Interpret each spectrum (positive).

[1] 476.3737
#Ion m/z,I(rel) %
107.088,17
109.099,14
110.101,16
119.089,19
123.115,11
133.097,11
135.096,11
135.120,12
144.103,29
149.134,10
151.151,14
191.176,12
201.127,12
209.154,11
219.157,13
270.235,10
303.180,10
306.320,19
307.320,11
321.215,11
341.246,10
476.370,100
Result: Best ion formula, uncertain: C29H50NO4+. Retention time: 395 s.

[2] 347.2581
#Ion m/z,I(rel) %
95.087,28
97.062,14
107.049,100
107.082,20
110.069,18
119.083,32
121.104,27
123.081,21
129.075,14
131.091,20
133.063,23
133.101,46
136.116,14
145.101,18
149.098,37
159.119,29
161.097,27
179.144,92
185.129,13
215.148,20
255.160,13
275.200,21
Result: Composition C22H35O3+; not identified further. Some main peaks are unassigned, so the spectrum may be mixed. Retention time: 397 s.

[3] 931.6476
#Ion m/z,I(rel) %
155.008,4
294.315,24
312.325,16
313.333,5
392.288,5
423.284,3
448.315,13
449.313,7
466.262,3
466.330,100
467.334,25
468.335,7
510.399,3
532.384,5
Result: Best ion formula, uncertain: C46H97N2O12P2+. (p = 0.80). Retention time: 404 s.
Peaks:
294.315 C20H40N+
312.325 C20H42NO+
532.384 C28H54NO8+

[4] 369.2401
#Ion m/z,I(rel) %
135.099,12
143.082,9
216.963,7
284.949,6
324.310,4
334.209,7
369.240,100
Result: Composition C22H34NaO3+; not identified further. Another ion of the same compound would help confirm this. Retention time: 406 s.

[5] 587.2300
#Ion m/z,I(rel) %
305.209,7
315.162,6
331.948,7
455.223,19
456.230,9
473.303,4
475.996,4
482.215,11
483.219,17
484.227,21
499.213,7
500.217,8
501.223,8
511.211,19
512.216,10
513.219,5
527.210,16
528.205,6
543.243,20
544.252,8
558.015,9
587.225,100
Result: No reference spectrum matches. Formula: undetermined. Neutral losses: CO2 to 543.243, C2H4O2 to 527.210. Retention time: 408 s.

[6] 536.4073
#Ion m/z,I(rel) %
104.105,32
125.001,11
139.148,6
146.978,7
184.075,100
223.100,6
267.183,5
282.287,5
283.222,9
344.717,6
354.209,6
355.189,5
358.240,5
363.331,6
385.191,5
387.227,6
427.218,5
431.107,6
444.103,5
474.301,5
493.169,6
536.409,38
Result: Best ion formula, uncertain: C28H59NO6P+. Retention time: 411 s.

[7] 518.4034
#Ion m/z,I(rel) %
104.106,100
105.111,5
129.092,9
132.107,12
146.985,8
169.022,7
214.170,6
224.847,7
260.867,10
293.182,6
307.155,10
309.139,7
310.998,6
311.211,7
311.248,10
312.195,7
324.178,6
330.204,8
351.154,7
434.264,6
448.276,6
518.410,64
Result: Best ion formula, uncertain: C28H56NO7+. (p = 0.57). Retention time: 411 s.
Peaks:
104.106 C5H14NO+
129.092 C7H13O2+
518.410 precursor

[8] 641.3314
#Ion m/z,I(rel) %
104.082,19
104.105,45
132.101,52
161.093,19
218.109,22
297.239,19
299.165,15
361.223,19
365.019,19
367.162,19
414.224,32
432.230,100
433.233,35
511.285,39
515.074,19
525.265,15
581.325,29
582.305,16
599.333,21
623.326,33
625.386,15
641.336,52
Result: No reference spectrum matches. Formula: undetermined. Neutral losses: H2O to 623.326. Fragments with one fitting formula: 104.082 C3H10N3O+. Retention time: 413 s.

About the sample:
Sample origin: Oculina patagonica
Instrument: maXis
Study design: Oculina patagonica corals and the pathogens Vibrio mediterranei and Vibrio coralliilyticus were studied alone and together, in petri-dish cultures and in coral experiments at 20 and 28 °C. Corals were uninfected, infected, or exposed to vibrios enclosed in dialysis membranes. The aim was to see how Vibrio competition changes coral metabolomes.
Material: coral tissue
Treatment: coral with the two vibrios in separate membranes
Setting: 20 °C
Method: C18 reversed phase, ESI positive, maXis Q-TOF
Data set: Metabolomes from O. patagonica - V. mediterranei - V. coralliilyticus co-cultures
